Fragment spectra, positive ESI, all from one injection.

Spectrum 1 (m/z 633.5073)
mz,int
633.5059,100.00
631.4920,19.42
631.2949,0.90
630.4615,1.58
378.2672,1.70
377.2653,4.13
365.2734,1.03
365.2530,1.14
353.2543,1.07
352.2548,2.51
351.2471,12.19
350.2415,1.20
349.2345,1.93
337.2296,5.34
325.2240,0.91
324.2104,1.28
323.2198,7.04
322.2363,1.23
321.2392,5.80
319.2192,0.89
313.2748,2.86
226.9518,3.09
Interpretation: Tentative composition C39H69O6+. This ion alone may not settle the call. Retention time: 549 s.

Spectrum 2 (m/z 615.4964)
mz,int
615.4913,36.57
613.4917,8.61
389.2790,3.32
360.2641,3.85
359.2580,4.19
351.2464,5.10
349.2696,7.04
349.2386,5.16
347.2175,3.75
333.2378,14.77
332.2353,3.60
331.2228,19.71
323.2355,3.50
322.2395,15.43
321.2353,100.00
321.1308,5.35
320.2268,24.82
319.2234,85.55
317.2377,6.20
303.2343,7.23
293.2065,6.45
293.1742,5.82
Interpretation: Composition C37H68NaO5+; not identified further. A better scan would help confirm this. Retention time: 564 s.

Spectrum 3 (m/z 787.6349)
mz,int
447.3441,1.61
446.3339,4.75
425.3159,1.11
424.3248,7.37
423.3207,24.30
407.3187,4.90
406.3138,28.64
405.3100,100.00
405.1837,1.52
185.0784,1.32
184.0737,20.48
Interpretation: Tentative composition C54H84NaO2+. A better scan would help confirm this. Retention time: 543 s.

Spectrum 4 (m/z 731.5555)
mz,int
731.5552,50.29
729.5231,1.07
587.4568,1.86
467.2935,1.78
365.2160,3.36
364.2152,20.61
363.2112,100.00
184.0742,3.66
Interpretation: Ranked ion formulas (unconfirmed): C41H80O8P+ (score 0.53, explains 89%). If right, neutral C41H79O8P, [M+H]+. Retention time: 554 s.

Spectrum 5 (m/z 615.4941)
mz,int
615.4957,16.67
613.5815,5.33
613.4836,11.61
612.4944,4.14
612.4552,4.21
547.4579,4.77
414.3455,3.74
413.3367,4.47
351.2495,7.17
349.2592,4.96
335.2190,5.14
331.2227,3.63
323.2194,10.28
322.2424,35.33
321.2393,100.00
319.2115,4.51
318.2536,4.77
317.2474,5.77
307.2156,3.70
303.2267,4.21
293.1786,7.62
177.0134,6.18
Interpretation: Likely formula C37H68O5 ([M+Na]+, ion C37H68NaO5+). Likely class: Fatty Acyls. A better scan would help confirm this. Estimated probability 0.86. Retention time: 558 s.
Fragment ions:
- m/z 321.2393 C18H34NaO3+
- m/z 323.2194 C17H32NaO4+
- m/z 335.2190 C18H32NaO4+
- m/z 351.2495 C19H36NaO4+
- m/z 413.3367 C26H46NaO2+
- m/z 615.4957 C37H68NaO5+ precursor
Structure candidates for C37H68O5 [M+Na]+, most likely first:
- CCCCCCC(O)CC=CCCCCCCCC(=O)OC(CC=CCCCCCCCC(=O)OC)CCCCCC 23%
- 17,18,19-trihydroxyheptatriaconta-7,28-diene-16,20-dione, CCCCCCC=CCCCCCCCC(=O)C(O)C(O)C(O)C(=O)CCCCCCCC=CCCCCCCCC 3%
- other 74%

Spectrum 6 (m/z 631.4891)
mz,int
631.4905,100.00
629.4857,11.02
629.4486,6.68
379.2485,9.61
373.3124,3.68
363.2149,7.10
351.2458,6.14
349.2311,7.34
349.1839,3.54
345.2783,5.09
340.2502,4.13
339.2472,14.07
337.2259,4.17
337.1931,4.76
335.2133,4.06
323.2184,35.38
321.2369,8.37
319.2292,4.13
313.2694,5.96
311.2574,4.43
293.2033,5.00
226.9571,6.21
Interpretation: Tentative composition C39H67O6+. A better scan would help confirm this. Retention time: 533 s.

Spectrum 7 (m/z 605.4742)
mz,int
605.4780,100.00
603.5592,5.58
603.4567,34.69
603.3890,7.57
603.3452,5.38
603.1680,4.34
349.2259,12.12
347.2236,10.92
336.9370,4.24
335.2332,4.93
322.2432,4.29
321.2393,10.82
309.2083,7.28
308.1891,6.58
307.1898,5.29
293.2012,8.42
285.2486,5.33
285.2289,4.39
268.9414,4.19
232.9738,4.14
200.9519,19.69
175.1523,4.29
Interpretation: Tentative composition C35H66NaO6+. A better scan would help confirm this. Retention time: 527 s.

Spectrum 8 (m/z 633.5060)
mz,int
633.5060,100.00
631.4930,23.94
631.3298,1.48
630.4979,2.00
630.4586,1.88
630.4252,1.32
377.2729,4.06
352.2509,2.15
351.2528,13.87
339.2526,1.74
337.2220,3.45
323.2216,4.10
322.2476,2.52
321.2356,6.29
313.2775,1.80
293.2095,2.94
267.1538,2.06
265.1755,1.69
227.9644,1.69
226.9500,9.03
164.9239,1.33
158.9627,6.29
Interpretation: Tentative composition C39H69O6+. Retention time: 548 s.

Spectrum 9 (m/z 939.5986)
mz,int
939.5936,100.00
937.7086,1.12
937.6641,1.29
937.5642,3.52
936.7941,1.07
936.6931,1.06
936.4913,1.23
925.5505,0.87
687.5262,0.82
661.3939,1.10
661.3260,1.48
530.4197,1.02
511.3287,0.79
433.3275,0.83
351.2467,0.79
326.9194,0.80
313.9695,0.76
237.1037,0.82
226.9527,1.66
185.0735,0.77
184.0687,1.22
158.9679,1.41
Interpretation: Tentative composition C49H89NaO13P+. A better scan would help confirm this. Retention time: 515 s.

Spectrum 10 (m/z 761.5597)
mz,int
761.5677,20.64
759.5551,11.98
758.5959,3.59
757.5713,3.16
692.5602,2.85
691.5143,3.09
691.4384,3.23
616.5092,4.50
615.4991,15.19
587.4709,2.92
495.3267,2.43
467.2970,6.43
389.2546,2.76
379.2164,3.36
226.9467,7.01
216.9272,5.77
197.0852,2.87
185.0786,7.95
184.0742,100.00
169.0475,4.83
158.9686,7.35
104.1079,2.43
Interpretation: Tentative composition C44H78N2O6P+. Estimated probability 0.52. Retention time: 571 s.
Fragment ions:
- m/z 184.0742 C5H15NO4P+
- m/z 467.2970 C26H44O5P+
- m/z 761.5677 C44H78N2O6P+ precursor

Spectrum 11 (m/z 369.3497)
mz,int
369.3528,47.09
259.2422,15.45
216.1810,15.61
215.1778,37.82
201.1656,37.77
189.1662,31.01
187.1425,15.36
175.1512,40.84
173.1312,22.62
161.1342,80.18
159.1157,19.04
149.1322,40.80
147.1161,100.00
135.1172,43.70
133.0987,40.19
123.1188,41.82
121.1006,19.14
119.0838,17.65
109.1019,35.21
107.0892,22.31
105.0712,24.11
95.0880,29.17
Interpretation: Composition C27H45+; not identified further. Retention time: 551 s.

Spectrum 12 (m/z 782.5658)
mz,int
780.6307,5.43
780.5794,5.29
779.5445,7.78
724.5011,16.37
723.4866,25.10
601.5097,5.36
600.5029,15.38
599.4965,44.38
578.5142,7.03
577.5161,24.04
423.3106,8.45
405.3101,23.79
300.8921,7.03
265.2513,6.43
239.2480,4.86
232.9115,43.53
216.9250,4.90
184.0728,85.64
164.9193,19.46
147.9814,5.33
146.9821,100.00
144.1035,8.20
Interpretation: Likely formula C42H82NO8P ([M+Na]+, ion C42H82NNaO8P+). Likely class: Glycerophospholipids. Estimated probability 0.89. Retention time: 545 s.
Fragment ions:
- m/z 144.1035 C7H14NO2+
- m/z 146.9821 C2H5NaO4P+

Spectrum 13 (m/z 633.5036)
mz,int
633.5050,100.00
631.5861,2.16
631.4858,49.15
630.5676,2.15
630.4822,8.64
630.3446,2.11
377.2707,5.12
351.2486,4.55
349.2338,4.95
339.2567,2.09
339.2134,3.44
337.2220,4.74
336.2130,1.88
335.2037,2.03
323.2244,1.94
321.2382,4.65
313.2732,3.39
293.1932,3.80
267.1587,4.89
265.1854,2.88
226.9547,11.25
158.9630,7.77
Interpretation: Ranked ion formulas (unconfirmed): C34H69N2O8+ (score 0.11, explains 72%). Retention time: 546 s.

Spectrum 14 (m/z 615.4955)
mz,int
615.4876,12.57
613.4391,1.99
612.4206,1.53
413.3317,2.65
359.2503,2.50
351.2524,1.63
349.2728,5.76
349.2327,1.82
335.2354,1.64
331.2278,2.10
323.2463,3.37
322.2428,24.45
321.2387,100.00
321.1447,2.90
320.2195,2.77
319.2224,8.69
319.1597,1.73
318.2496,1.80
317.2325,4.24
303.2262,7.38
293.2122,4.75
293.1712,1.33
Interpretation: Likely formula C37H68O5 ([M+Na]+, ion C37H68NaO5+). Likely class: Fatty Acyls. Estimated probability 0.89. Retention time: 559 s.
Fragment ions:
- m/z 293.2122 C18H29O3+
- m/z 317.2325 C17H33O5+
- m/z 321.2387 C18H34NaO3+
Structure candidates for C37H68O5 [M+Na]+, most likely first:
- CCCCCCC(O)CC=CCCCCCCCC(=O)OC(CC=CCCCCCCCC(=O)OC)CCCCCC 28%
- 17,18,19-trihydroxyheptatriaconta-7,28-diene-16,20-dione, CCCCCCC=CCCCCCCCC(=O)C(O)C(O)C(O)C(=O)CCCCCCCC=CCCCCCCCC 4%
- other 68%

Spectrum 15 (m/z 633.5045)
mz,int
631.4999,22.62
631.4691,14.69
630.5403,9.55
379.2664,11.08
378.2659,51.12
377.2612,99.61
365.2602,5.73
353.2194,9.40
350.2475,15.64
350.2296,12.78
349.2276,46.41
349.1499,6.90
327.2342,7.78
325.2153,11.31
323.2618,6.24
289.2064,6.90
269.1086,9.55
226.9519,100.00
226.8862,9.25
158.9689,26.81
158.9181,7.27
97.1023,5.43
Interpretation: Tentative composition C34H69N2O8+. A better scan would help confirm this. Some main peaks are unassigned, so the spectrum may be mixed. Retention time: 581 s.

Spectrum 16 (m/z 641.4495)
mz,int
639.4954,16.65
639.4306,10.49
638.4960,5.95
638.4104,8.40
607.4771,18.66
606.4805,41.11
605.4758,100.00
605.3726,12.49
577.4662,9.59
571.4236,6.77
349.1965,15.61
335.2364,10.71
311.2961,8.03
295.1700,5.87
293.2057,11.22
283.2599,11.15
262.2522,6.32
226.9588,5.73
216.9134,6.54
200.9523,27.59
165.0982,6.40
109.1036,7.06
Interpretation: Mass differences fit HCl to 605.4758. Retention time: 539 s.

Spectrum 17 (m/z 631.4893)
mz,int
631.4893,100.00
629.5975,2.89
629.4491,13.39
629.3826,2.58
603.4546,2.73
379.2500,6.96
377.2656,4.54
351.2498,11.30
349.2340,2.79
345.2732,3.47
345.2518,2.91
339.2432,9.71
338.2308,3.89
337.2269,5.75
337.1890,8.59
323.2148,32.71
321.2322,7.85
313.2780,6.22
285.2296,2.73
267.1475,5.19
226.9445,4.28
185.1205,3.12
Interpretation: Tentative composition C39H67O6+. A better scan would help confirm this. Retention time: 532 s.

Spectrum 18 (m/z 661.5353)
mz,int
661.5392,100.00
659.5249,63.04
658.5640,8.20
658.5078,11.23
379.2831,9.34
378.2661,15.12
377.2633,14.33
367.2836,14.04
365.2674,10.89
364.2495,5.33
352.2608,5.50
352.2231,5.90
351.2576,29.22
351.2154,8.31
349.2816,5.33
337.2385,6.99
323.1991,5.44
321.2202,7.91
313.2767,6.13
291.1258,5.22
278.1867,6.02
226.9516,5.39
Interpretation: Ranked ion formulas (unconfirmed): C36H73N2O8+ (score 0.21, explains 81%). Retention time: 574 s.

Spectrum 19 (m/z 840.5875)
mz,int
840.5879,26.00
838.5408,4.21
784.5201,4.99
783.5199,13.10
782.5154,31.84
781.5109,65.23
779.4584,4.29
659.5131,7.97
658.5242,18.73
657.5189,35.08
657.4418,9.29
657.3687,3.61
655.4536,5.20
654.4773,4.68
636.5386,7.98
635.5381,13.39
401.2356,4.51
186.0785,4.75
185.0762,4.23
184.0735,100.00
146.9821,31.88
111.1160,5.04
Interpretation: Tentative composition C48H84NNaO7P+. Likely class: Glycerophospholipids. A better scan would help confirm this. Estimated probability 0.76. Retention time: 449 s.
Fragment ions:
- m/z 111.1160 C8H15+
- m/z 146.9821 C2H5NaO4P+
- m/z 781.5109 C45H75NaO7P+ (loss of C3H9N)
- m/z 840.5879 C48H84NNaO7P+ precursor

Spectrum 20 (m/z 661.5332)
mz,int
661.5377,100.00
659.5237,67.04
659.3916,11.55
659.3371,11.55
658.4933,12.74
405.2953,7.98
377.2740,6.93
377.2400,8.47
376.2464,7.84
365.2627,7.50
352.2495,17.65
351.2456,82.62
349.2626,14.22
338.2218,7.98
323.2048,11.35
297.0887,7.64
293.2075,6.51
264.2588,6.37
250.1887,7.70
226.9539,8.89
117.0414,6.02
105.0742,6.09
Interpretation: Ranked ion formulas (unconfirmed): C36H73N2O8+ (score 0.10, explains 74%). Retention time: 571 s.

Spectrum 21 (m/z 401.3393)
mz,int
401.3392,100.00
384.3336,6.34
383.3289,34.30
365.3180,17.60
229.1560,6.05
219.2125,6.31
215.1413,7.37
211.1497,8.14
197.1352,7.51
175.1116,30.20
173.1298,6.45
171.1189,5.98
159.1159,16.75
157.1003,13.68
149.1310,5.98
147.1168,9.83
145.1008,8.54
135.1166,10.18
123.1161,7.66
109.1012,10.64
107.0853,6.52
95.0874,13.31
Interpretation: [M+H]+ of C27H44O2; best candidate, uncertain: 7-Oxocholesterol, CC(C)CCCC(C)C1CCC2C3C(=O)C=C4CC(O)CCC4(C)C3CCC12C. Likely class: Steroids and steroid derivatives. Estimated probability 0.55. Retention time: 479 s.
Fragment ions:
- m/z 107.0853 C8H11+
- m/z 109.1012 C8H13+
- m/z 123.1161 C9H15+
- m/z 135.1166 C10H15+
- m/z 145.1008 C11H13+
- m/z 147.1168 C11H15+
- m/z 157.1003 C12H13+
- m/z 159.1159 C12H15+
- m/z 175.1116 C12H15O+
- m/z 211.1497 C16H19+
- m/z 219.2125 C16H27+
- m/z 383.3289 C27H43O+ (loss of H2O)
- m/z 401.3392 C27H45O2+ precursor
Structure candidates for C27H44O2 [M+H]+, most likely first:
- 7-Oxocholesterol, CC(C)CCCC(C)C1CCC2C3C(=O)C=C4CC(O)CCC4(C)C3CCC12C 55%
- 5.alpha.Cholest-7-ene-3.beta.ol-6-one, CC(C)CCCC(C)C1CCC2C3=CC(=O)C4CC(O)CCC4(C)C3CCC21C 11%
- CC(C)CCCC(C)C1CCC2C3C(=O)C=C4CCCC(O)C4(C)C3CCC12C 7%
- alfacalcidol, C=C1C(=CC=C2CCCC3(C)C2CCC3C(C)CCCC(C)C)CC(O)CC1O 5%
- CCCCCCCCC1CCC2C3C(=O)C=C4CC(O)CCC4(C)C3CCC12C 4%
- other 18%

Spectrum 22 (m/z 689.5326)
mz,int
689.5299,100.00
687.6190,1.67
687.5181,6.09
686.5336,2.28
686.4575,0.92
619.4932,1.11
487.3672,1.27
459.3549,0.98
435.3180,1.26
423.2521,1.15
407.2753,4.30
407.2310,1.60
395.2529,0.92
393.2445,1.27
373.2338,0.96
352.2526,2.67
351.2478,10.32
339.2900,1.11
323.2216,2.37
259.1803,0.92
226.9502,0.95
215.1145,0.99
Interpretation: Tentative composition C40H74NaO7+. A better scan would help confirm this. Retention time: 553 s.

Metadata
Source given for the study: animalia
Acquired on: maXis
Preparation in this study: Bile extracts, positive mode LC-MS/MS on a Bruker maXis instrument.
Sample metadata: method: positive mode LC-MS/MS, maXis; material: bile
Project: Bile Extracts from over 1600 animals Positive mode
Keywords: Bile Acids, Animals, Bile Salts
MassIVE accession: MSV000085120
